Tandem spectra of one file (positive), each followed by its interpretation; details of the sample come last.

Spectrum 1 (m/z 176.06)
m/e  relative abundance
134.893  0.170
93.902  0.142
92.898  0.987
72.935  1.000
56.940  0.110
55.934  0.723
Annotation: Likely inorganic or metal-containing ion. Estimated probability 0.80. It comes off at 11 s.

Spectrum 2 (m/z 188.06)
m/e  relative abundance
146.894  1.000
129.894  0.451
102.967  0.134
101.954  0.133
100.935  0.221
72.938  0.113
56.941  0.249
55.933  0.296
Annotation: Likely inorganic or metal-containing ion. Estimated probability 0.80. It comes off at 11 s.

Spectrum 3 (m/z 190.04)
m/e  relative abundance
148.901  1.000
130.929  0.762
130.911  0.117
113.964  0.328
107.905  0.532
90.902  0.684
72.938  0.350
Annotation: Likely inorganic or metal-containing ion. A better scan would help confirm this. Estimated probability 0.78. It comes off at 11 s.

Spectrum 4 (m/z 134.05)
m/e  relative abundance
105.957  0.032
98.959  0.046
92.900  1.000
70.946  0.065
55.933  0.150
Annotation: Likely inorganic or metal-containing ion. Estimated probability 0.80. It comes off at 11 s.

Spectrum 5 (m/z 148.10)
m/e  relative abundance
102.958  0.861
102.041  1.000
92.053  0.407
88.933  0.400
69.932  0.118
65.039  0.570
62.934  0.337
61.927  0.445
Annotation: Likely inorganic or metal-containing ion. A better scan would help confirm this. Estimated probability 0.78. It comes off at 11 s.

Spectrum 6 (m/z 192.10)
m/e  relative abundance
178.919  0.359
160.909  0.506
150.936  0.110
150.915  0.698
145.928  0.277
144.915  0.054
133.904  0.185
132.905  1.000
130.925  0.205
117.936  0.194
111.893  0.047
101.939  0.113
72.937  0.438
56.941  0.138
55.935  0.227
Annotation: Likely inorganic or metal-containing ion. Estimated probability 0.80. It comes off at 11 s.

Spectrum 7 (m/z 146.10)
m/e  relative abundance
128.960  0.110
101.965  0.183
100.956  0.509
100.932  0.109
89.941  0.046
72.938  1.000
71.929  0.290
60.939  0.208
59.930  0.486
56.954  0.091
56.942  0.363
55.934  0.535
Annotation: Likely inorganic or metal-containing ion. Estimated probability 0.80. It comes off at 12 s.

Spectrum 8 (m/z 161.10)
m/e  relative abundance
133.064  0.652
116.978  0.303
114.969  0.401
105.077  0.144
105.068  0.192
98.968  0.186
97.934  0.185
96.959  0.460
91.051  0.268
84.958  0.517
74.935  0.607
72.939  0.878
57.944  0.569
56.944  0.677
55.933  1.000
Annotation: Likely inorganic or metal-containing ion. A better scan would help confirm this. Estimated probability 0.78. It comes off at 12 s.

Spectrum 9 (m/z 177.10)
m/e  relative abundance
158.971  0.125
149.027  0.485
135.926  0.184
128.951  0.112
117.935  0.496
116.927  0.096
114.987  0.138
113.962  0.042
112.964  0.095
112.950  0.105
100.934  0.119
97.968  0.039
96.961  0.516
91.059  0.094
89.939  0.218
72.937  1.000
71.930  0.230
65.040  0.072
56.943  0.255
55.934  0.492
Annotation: Likely inorganic or metal-containing ion. Estimated probability 0.80. The spectrum may be mixed. It comes off at 12 s.

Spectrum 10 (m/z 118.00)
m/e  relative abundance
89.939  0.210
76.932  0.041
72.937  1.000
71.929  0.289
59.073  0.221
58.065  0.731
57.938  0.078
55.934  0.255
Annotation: Likely inorganic or metal-containing ion. Estimated probability 0.80. It comes off at 12 s.

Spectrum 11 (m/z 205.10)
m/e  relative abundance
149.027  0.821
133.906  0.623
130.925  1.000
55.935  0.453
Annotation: Likely inorganic or metal-containing ion. A better scan would help confirm this. Estimated probability 0.78. It comes off at 12 s.

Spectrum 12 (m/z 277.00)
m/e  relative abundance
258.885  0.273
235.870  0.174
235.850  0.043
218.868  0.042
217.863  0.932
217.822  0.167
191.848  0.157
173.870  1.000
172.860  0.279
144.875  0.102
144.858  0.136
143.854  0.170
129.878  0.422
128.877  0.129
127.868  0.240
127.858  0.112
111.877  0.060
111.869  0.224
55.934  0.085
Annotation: Likely inorganic or metal-containing ion. Estimated probability 0.80. It comes off at 12 s.

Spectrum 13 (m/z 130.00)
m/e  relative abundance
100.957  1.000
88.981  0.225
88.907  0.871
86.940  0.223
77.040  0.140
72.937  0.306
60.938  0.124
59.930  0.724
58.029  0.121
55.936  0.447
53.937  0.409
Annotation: Likely inorganic or metal-containing ion. Estimated probability 0.80. It comes off at 12 s.

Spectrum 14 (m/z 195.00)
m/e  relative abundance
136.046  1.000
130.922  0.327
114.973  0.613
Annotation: Likely inorganic or metal-containing ion. A better scan would help confirm this. Estimated probability 0.78. It comes off at 12 s.

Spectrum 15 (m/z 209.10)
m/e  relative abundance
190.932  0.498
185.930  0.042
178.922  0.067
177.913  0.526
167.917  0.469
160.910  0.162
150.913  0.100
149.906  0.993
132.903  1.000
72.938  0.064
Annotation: Likely inorganic or metal-containing ion. Estimated probability 0.80. The spectrum may be mixed. It comes off at 13 s.

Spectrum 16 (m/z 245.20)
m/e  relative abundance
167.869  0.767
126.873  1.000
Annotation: Likely inorganic or metal-containing ion. A better scan would help confirm this. Estimated probability 0.78. It comes off at 13 s.

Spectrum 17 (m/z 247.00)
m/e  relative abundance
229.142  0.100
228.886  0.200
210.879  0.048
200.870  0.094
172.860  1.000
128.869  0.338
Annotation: Likely inorganic or metal-containing ion. Estimated probability 0.80. It comes off at 13 s.

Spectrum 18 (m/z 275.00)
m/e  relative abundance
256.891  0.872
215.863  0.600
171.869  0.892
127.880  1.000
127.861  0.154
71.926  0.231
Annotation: Likely inorganic or metal-containing ion. Estimated probability 0.80. It comes off at 13 s.

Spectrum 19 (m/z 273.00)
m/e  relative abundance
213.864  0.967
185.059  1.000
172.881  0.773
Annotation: Likely inorganic or metal-containing ion. A better scan would help confirm this. Estimated probability 0.78. It comes off at 13 s.

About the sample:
Organism: Mus musculus
Acquired on: ABI Sciex 5600 TripleTOF
Genotype: Ahr heterozygous (Ahr+/-)
Treatment: none (chow diet)
Material: serum
This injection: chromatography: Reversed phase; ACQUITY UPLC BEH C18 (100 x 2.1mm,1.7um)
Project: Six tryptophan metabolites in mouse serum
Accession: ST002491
